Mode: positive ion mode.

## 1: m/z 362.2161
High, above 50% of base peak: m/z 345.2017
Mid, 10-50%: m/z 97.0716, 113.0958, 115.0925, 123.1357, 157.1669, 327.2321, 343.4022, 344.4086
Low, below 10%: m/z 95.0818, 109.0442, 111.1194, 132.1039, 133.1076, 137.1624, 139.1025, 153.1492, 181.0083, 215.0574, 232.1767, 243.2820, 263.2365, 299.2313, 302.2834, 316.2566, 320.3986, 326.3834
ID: The ion is C17H32NO7+. A better scan would help confirm this. Retention 557 s.

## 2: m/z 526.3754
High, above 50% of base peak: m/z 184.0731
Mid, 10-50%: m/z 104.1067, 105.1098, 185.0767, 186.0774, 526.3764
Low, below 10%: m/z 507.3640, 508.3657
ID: The ion is C26H55NO7P+. Class: Glycerophospholipids. The selected precursor is its M+2 isotope peak. Retention 548 s.

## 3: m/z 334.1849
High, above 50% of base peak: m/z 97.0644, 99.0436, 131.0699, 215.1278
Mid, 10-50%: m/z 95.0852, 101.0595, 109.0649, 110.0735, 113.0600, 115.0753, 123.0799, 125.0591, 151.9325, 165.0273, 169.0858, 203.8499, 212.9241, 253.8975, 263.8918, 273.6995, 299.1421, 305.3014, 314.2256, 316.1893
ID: Best ion formula, uncertain: C15H28NO7+. The call may need more than this one scan. Retention 538 s.
Fragment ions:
- 215.1278 = C11H19O4+
- 169.0858 = C9H13O3+
- 131.0699 = C6H11O3+
- 125.0591 = C7H9O2+
- 123.0799 = C8H11O+
- 115.0753 = C6H11O2+
- 113.0600 = C6H9O2+
- 109.0649 = C7H9O+
- 101.0595 = C5H9O2+
- 99.0436 = C5H7O2+
- 97.0644 = C6H9O+
- 95.0852 = C7H11+

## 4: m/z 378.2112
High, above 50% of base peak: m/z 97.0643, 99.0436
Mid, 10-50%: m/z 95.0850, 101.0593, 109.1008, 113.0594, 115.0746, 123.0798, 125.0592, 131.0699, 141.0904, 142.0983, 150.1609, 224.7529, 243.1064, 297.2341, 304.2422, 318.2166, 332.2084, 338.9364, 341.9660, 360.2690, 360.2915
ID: Best ion formula, uncertain: C17H32NO8+. The call may need more than this one scan. Retention 535 s.
Fragment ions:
- 243.1064 = C8H19O8+
- 141.0904 = C8H13O2+
- 131.0699 = C6H11O3+
- 125.0592 = C7H9O2+
- 123.0798 = C8H11O+
- 115.0746 = C6H11O2+
- 113.0594 = C6H9O2+
- 109.1008 = C8H13+
- 101.0593 = C5H9O2+
- 99.0436 = C5H7O2+
- 97.0643 = C6H9O+
- 95.0850 = C7H11+

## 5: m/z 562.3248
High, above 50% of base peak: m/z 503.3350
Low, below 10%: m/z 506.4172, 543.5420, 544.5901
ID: The ion is C26H54KNO7P+. A better scan would help confirm this. Retention 554 s.

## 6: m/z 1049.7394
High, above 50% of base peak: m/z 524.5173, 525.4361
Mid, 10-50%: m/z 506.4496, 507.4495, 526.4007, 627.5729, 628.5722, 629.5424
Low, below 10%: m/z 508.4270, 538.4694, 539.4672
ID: Best ion formula, uncertain: C52H109N2O14P2+. The selected precursor is its M+2 isotope peak. Retention 551 s.

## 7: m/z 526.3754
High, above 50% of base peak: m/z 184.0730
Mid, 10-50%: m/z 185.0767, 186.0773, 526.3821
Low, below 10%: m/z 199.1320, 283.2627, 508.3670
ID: The ion is C26H55NO7P+. Class: Glycerophospholipids. The selected precursor is its M+2 isotope peak. Retention 530 s.

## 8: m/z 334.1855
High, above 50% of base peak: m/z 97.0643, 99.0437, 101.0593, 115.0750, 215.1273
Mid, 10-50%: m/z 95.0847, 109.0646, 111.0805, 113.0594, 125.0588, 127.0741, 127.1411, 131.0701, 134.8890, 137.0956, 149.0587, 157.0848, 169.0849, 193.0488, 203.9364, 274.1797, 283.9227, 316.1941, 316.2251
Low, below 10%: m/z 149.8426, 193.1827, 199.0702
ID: Best ion formula, uncertain: C15H28NO7+. The call may need more than this one scan. Retention 557 s.
Fragment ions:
- 215.1273 = C11H19O4+
- 169.0849 = C9H13O3+
- 157.0848 = C8H13O3+
- 149.0587 = C9H9O2+
- 137.0956 = C9H13O+
- 131.0701 = C6H11O3+
- 127.0741 = C7H11O2+
- 125.0588 = C7H9O2+
- 115.0750 = C6H11O2+
- 113.0594 = C6H9O2+
- 111.0805 = C7H11O+
- 109.0646 = C7H9O+
- 101.0593 = C5H9O2+
- 99.0437 = C5H7O2+
- 97.0643 = C6H9O+
- 95.0847 = C7H11+

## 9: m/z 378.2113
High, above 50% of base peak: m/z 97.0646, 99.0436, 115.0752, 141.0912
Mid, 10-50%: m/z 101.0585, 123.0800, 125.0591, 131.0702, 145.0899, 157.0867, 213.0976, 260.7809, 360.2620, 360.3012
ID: Best ion formula, uncertain: C17H32NO8+. The call may need more than this one scan. Retention 555 s.
Fragment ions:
- 141.0912 = C8H13O2+
- 131.0702 = C6H11O3+
- 125.0591 = C7H9O2+
- 123.0800 = C8H11O+
- 115.0752 = C6H11O2+
- 101.0585 = C5H9O2+
- 99.0436 = C5H7O2+
- 97.0646 = C6H9O+

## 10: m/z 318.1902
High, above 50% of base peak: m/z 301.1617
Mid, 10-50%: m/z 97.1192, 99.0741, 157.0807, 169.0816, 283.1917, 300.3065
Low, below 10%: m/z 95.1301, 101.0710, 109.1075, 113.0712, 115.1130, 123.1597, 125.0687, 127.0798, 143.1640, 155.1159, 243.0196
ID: Best ion formula, uncertain: C15H28NO6+. A better scan would help confirm this. Retention 559 s.

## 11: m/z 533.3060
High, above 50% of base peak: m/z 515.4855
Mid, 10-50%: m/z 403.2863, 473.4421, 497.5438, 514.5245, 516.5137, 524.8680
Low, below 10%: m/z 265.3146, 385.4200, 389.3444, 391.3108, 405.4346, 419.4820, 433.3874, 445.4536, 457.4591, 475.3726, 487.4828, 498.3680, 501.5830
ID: Best ion formula, uncertain: C28H46NaO8+. A better scan would help confirm this. Much of the strong signal is not assigned to this ion. Retention 545 s.

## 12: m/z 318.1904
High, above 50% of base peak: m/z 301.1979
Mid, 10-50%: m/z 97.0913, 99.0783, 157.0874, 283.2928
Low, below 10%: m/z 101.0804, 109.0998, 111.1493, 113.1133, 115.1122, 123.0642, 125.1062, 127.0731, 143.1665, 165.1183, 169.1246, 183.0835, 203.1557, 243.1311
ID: The ion is C15H28NO6+. A better scan would help confirm this. Much of the strong signal is not assigned to this ion. Retention 530 s.

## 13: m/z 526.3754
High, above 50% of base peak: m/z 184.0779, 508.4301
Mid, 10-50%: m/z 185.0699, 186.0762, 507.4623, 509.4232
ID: Best ion formula, uncertain: C26H55NO7P+. The selected precursor is its M+2 isotope peak. Retention 531 s.

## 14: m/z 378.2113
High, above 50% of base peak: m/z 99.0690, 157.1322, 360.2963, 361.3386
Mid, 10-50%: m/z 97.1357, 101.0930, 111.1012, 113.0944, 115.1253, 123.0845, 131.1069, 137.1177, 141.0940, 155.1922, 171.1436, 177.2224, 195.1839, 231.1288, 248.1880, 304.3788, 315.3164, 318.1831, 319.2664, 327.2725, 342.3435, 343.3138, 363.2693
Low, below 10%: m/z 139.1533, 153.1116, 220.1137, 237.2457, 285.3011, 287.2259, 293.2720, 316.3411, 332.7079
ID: Best ion formula, uncertain: C17H32NO8+. A better scan would help confirm this. Retention 526 s.

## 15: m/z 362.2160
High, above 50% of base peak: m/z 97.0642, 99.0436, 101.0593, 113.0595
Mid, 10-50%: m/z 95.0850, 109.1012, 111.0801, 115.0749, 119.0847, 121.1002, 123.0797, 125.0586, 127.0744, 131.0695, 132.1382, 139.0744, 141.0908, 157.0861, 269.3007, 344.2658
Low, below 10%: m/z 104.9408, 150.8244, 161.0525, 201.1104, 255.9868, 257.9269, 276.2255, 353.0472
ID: Likely formula C17H28O7 ([M+NH4]+, ion C17H32NO7+). Retention 537 s.
Fragment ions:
- 157.0861 = C8H13O3+
- 141.0908 = C8H13O2+
- 139.0744 = C8H11O2+
- 131.0695 = C6H11O3+
- 127.0744 = C7H11O2+
- 125.0586 = C7H9O2+
- 123.0797 = C8H11O+
- 121.1002 = C9H13+
- 119.0847 = C9H11+
- 115.0749 = C6H11O2+
- 113.0595 = C6H9O2+
- 111.0801 = C7H11O+
- 109.1012 = C8H13+
- 101.0593 = C5H9O2+
- 99.0436 = C5H7O2+
- 97.0642 = C6H9O+
- 95.0850 = C7H11+

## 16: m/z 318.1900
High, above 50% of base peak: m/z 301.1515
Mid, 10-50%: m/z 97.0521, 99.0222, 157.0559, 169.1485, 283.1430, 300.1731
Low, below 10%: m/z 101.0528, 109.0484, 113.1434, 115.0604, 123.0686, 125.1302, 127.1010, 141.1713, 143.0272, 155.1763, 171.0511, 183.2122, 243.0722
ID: The ion is C15H28NO6+. A better scan would help confirm this. Retention 539 s.

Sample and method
Instrument: LTQ Velos ETD
Run type: pooled QC
Method: LC-MS/MS lipidomics positive mode
Data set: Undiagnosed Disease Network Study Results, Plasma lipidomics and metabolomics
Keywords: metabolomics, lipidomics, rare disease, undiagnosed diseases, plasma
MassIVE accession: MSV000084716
